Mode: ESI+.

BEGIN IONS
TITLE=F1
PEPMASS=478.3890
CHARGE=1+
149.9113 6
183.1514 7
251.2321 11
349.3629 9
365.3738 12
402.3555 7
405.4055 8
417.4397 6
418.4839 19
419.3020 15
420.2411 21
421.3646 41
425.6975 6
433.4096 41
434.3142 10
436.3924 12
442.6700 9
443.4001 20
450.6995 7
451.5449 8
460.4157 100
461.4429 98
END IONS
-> Ion formula probably C29H52NO4+. Some main peaks are unassigned, so the spectrum may be mixed. It comes off at 74.9 min.

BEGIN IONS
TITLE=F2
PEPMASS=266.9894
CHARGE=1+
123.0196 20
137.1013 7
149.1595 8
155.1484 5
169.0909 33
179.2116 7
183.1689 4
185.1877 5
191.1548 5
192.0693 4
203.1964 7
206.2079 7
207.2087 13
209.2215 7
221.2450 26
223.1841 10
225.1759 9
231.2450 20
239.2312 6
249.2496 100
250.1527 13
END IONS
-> Reads as inorganic or metal-containing ion. A better scan would help confirm this. It comes off at 75.1 min.

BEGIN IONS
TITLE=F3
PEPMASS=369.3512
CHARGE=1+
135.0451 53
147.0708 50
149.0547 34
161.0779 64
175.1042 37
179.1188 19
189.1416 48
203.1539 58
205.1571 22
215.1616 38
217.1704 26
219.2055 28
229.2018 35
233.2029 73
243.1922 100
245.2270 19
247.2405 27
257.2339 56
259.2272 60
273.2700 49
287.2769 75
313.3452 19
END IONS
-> The ion is C27H45+. A better scan would help confirm this. Some main peaks are unassigned, so the spectrum may be mixed. It comes off at 73.7 min.

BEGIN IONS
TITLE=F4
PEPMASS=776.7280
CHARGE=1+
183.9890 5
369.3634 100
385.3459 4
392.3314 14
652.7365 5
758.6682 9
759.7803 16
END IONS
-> Ion formula probably C53H94NO2+. A better scan would help confirm this. It comes off at 75.3 min.

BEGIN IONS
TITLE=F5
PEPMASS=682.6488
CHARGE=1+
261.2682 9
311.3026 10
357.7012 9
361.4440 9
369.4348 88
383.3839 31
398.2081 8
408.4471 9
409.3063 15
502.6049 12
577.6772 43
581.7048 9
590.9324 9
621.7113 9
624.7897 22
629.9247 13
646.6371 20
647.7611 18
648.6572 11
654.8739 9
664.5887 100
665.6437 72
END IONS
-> Ion formula probably C46H84NO2+. A better scan would help confirm this. It comes off at 74.0 min.

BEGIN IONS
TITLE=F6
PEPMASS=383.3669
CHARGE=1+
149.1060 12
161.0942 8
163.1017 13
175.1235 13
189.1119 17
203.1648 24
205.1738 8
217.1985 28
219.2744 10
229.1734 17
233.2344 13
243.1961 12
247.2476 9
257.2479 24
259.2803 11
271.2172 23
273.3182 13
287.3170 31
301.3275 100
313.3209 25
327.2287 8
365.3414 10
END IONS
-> Ion formula probably C28H47+. A better scan would help confirm this. Some main peaks are unassigned, so the spectrum may be mixed. It comes off at 74.0 min.

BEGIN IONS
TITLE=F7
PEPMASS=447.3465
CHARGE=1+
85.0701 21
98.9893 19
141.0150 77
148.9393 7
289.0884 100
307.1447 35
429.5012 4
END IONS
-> Ion formula probably C28H47O4+. A better scan would help confirm this. Some main peaks are unassigned, so the spectrum may be mixed. It comes off at 75.3 min.

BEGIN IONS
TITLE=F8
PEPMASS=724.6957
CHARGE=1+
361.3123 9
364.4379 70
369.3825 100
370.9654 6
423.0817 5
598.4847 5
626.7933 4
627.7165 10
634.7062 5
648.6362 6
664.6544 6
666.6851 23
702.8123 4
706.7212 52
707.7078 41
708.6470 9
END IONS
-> Ion formula probably C49H90NO2+. A better scan would help confirm this. Some main peaks are unassigned, so the spectrum may be mixed. It comes off at 75.1 min.

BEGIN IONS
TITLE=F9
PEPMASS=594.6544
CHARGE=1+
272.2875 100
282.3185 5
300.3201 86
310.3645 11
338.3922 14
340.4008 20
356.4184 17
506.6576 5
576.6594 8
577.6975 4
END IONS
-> The ion is C40H84NO+. A better scan would help confirm this. Some main peaks are unassigned, so the spectrum may be mixed. It comes off at 73.6 min.

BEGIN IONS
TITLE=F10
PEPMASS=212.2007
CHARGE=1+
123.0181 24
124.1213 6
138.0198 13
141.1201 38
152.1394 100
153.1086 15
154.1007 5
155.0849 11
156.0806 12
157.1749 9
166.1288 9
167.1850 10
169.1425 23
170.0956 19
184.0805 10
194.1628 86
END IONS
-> Ion formula probably C13H26NO+. Some main peaks are unassigned, so the spectrum may be mixed. It comes off at 74.7 min.

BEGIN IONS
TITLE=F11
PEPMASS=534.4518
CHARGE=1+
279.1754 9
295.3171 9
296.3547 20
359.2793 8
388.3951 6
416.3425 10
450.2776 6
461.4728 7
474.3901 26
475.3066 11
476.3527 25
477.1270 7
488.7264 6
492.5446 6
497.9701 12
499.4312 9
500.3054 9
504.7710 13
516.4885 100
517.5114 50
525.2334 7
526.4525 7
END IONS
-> Ion formula probably C33H60NO4+. It comes off at 75.6 min.

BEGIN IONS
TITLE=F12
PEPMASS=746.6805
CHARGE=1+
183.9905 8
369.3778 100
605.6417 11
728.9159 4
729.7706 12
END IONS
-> Ion formula probably C51H88NO2+. A better scan would help confirm this. Some main peaks are unassigned, so the spectrum may be mixed. It comes off at 73.7 min.

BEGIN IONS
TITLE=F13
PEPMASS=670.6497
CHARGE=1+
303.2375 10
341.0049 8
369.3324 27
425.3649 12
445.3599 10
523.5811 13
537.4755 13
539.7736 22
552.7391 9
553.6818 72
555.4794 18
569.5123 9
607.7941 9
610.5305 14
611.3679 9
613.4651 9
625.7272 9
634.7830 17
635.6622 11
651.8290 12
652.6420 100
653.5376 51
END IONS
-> Ion formula probably C45H84NO2+. It comes off at 74.4 min.

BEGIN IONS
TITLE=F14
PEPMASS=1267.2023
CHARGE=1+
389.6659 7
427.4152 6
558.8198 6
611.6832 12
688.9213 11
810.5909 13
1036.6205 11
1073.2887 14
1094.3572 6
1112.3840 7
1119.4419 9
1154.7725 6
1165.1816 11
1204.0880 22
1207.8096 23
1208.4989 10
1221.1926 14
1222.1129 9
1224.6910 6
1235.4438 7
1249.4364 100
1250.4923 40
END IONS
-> Ion formula probably C86H156NO4+. This ion alone may not settle the call. Some main peaks are unassigned, so the spectrum may be mixed. It comes off at 73.6 min.

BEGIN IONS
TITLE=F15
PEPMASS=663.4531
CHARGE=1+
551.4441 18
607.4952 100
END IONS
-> The ion is C42H64O4P+. A better scan would help confirm this. Some main peaks are unassigned, so the spectrum may be mixed. It comes off at 74.7 min.

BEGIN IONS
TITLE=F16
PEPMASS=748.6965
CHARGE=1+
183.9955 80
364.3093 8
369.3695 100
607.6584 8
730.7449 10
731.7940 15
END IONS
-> Ion formula probably C51H90NO2+. A better scan would help confirm this. It comes off at 74.5 min.

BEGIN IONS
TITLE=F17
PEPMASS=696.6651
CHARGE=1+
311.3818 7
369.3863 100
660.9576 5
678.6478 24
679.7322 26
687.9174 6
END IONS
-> Ion formula probably C47H86NO2+. A better scan would help confirm this. Some main peaks are unassigned, so the spectrum may be mixed. It comes off at 74.3 min.

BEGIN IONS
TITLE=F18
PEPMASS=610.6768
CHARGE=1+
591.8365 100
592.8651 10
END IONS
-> Reads as inorganic or metal-containing ion. It comes off at 73.8 min.

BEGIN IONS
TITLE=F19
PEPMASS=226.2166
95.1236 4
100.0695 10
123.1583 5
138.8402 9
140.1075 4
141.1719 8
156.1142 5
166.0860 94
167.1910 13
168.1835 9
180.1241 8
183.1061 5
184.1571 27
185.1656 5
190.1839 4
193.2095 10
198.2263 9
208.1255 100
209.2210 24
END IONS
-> The ion is C14H28NO+. A better scan would help confirm this. Some main peaks are unassigned, so the spectrum may be mixed. It comes off at 75.1 min.

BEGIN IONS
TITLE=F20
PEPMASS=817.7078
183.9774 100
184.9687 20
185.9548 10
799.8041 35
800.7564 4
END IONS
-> Ion formula probably C47H96N2O6P+. The selected precursor is its M+2 isotope peak. It comes off at 75.0 min.

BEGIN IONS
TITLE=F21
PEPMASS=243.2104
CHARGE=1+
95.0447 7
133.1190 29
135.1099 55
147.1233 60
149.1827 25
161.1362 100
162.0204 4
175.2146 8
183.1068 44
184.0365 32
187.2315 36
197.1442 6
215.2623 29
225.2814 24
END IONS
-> The ion is C18H27+. A better scan would help confirm this. Some main peaks are unassigned, so the spectrum may be mixed. It comes off at 73.6 min.

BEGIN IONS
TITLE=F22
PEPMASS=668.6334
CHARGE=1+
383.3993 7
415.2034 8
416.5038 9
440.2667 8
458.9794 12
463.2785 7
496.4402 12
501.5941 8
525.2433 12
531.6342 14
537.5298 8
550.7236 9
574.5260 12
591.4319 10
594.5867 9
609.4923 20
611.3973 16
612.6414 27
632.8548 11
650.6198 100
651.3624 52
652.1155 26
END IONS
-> Ion formula probably C45H82NO2+. It comes off at 73.9 min.

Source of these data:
Sample origin: Homo sapiens
MS platform: LTQ Orbitrap Velos
Preparation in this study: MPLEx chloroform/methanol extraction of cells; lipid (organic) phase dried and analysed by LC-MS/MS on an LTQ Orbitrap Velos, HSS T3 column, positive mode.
Treatment: icMERS-CoV infection
Time: 12 h
Method: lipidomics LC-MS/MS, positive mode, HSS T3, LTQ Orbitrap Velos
Material: primary lung fibroblasts
Study: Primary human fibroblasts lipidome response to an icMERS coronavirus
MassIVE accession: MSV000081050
